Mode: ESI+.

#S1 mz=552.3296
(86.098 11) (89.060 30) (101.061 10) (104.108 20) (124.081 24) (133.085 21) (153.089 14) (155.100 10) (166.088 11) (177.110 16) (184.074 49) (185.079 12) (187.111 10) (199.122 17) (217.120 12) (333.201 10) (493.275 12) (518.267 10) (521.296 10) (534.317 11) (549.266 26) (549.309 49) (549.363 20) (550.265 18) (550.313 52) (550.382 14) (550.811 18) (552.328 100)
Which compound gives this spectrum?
Losses from the precursor: H2O to 534.317. Low-mass fragments fit 89.060 C4H9O2+. Commonly read as 89.060 (polyethylene glycol unit), though other structures fit. Formula: undetermined. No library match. Retention time: 253 s.

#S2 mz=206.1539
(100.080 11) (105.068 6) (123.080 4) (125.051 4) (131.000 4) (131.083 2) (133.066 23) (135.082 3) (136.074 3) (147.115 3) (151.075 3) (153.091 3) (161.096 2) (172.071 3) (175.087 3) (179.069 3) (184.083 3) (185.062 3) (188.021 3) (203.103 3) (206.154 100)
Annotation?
Best ion formula, uncertain: C13H20NO+. Retention time: 259 s.

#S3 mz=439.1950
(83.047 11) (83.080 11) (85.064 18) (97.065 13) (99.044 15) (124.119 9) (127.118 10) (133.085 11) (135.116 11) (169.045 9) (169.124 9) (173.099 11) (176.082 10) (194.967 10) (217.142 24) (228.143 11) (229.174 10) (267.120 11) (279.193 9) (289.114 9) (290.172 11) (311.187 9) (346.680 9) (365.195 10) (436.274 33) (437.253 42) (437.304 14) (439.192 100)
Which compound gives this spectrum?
Losses from the precursor: C2H2O3 to 365.195. Low-mass fragments fit 99.044 C5H7O2+, 97.065 C6H9O+. Formula: undetermined. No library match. Retention time: 263 s.

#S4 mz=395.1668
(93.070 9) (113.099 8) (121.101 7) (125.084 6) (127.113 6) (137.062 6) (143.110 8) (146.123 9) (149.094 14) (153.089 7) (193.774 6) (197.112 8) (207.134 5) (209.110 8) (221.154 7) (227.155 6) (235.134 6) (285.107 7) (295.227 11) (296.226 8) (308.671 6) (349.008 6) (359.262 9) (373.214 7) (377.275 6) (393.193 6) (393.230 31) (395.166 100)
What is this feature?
Low-mass fragments fit 121.101 C9H13+, 93.070 C7H9+. Formula: undetermined. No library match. Retention time: 264 s.

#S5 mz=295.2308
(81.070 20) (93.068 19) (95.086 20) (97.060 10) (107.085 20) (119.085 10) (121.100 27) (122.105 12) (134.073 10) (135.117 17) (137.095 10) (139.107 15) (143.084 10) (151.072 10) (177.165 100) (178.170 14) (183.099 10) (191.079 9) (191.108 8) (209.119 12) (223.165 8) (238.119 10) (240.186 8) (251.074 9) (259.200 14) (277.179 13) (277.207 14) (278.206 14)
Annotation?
Low-mass fragments fit 95.086 C7H11+, 81.070 C6H9+. Formula: undetermined. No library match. Retention time: 269 s.

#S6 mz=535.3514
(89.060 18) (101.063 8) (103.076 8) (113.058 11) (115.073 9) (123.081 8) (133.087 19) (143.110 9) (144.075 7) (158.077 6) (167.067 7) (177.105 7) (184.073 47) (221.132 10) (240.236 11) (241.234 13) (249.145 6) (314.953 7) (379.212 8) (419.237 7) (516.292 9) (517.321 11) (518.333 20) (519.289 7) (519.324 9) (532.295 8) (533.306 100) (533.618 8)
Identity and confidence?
Low-mass fragments fit 123.081 C8H11O+, 103.076 C5H11O2+, 89.060 C4H9O2+. Commonly read as 89.060 (polyethylene glycol unit), though other structures fit. Formula: undetermined. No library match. Retention time: 274 s.

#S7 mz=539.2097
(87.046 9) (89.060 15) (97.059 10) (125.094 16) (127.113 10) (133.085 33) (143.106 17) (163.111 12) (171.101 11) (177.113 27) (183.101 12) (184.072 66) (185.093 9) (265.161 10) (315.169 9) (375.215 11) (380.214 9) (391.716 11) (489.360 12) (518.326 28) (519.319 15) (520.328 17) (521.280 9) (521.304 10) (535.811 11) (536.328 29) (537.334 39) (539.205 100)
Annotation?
Low-mass fragments fit 163.111 C11H15O+, 89.060 C4H9O2+. Commonly read as 89.060 (polyethylene glycol unit), though other structures fit. Formula: undetermined. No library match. Retention time: 276 s.

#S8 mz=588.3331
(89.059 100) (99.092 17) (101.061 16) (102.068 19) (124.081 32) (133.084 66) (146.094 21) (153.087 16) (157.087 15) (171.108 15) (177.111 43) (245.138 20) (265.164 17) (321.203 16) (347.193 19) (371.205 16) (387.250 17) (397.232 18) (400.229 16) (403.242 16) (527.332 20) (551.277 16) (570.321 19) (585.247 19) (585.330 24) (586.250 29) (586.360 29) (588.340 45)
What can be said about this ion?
Losses from the precursor: H2O to 570.321. Low-mass fragments fit 99.092 C5H11N2+, 89.059 C4H9O2+. Commonly read as 89.059 (polyethylene glycol unit), though other structures fit. Formula: undetermined. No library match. Retention time: 276 s.

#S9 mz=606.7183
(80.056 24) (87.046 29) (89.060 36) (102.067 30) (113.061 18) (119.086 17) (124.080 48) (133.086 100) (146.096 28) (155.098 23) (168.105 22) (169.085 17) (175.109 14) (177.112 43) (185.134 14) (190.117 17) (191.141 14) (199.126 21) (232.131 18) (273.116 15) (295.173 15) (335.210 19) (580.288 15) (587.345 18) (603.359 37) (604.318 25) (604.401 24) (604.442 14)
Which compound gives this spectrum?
Low-mass fragments fit 146.096 C10H12N+, 133.086 C6H13O3+, 89.060 C4H9O2+. Commonly read as 133.086 (polyethylene glycol unit), 89.060 (polyethylene glycol unit), though other structures fit. Formula: undetermined. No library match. Retention time: 282 s.

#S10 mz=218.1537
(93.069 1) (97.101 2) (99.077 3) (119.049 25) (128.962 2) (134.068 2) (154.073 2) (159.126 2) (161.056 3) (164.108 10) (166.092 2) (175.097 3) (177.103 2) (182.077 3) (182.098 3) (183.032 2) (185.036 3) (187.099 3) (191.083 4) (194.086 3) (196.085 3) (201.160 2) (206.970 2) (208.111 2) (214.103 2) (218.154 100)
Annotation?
Best ion formula, uncertain: C14H20NO+. Retention time: 285 s.

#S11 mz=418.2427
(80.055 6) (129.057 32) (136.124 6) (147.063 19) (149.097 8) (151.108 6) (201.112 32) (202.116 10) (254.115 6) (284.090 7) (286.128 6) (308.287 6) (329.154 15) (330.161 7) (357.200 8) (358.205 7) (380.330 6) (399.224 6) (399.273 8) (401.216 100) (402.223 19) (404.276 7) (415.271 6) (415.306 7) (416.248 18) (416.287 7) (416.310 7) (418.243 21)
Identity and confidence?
Best ion formula, uncertain: C20H36NO8+. Another ion of the same compound would help confirm this. Retention time: 290 s.
Assigned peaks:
  201.112 C10H17O4+
  286.128 C13H20NO6+
  401.216 C20H33O8+ loss of NH3
  402.223 C20H34O8+•
  418.243 C20H36NO8+ precursor

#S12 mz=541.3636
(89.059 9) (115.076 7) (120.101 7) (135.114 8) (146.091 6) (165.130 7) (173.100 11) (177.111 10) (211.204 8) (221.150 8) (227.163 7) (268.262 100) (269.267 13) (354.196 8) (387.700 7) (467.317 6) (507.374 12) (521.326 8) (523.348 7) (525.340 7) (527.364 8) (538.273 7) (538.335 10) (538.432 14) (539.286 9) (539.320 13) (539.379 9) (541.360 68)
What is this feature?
Best ion formula, uncertain: C32H49N2O5+. Retention time: 293 s.
Assigned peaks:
  115.076 C6H11O2+
  120.101 C5H14NO2+
  221.150 C9H21N2O4+
  268.262 C17H34NO+
  541.360 C32H49N2O5+ precursor

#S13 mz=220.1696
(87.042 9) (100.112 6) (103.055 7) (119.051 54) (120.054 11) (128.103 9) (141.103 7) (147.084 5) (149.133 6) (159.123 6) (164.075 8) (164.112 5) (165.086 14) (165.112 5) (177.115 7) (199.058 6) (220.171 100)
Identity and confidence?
Low-mass fragments fit 100.112 C6H14N+. Formula: undetermined. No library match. Retention time: 297 s.

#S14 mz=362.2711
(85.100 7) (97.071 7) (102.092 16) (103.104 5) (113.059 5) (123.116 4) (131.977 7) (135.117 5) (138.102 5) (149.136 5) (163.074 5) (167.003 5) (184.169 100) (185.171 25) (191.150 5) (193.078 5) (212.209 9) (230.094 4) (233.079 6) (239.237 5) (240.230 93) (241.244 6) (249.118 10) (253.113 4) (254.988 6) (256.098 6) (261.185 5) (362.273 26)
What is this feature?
Low-mass fragments fit 135.117 C10H15+, 102.092 C5H12NO+, 85.100 C6H13+. Formula: undetermined. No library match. Retention time: 303 s.

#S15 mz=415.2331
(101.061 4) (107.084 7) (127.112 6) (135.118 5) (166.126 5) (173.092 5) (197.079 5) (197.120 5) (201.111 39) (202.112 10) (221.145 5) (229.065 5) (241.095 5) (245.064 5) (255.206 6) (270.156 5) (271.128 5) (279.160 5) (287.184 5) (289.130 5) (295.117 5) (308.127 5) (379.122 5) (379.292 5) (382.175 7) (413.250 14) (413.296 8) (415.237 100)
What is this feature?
Low-mass fragments fit 173.092 C7H13N2O3+, 127.112 C8H15O+. Formula: undetermined. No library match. Retention time: 320 s.

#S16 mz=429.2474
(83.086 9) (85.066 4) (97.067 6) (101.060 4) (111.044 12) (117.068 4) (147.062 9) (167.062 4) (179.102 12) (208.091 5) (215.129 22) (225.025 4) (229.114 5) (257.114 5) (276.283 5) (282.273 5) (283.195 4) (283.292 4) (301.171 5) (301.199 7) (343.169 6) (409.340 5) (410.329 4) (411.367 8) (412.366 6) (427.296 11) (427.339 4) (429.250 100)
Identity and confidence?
The ion at 215.129 would be the monomer if this is a proton-bound dimer. Low-mass fragments fit 111.044 C6H7O2+, 101.060 C5H9O2+. Formula: undetermined. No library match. Retention time: 337 s.

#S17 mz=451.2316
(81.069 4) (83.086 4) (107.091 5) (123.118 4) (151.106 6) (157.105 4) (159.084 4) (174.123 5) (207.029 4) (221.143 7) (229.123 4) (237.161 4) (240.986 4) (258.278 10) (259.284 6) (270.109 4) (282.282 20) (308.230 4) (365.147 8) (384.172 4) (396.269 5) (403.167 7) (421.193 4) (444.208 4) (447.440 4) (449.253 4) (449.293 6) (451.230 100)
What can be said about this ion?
Low-mass fragments fit 174.123 C7H16N3O2+. Formula: undetermined. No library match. Retention time: 338 s.

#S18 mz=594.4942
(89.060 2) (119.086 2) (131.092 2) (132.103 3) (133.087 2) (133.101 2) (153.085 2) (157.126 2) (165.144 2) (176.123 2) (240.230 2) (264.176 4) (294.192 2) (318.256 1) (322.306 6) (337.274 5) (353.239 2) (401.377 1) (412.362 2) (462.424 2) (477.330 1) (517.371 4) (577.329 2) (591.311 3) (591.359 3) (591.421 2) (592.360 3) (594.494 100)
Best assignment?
Low-mass fragments fit 133.101 C10H13+, 119.086 C9H11+, 89.060 C4H9O2+. Commonly read as 89.060 (polyethylene glycol unit), though other structures fit. Formula: undetermined. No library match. Retention time: 341 s.

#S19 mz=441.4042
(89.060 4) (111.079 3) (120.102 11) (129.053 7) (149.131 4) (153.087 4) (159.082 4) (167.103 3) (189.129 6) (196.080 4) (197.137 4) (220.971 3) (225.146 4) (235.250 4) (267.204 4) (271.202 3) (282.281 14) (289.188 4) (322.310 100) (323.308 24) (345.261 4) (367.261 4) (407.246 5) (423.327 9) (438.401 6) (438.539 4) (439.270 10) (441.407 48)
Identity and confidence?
Likely formula C26H53N2O3 ([M]+, ion C26H53N2O3+). Likely class: Fatty Acyls. This scan alone may not settle the call. Retention time: 346 s.
Possible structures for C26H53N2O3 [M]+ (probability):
  CCCCCCCCC=CCCCCCCCC(=O)NCCC[N+](C)(C)CC(O)CO (38%)
  none of these (62%)
Assigned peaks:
  120.102 C5H14NO2+
  322.310 C21H40NO+
  441.407 C26H53N2O3+ precursor
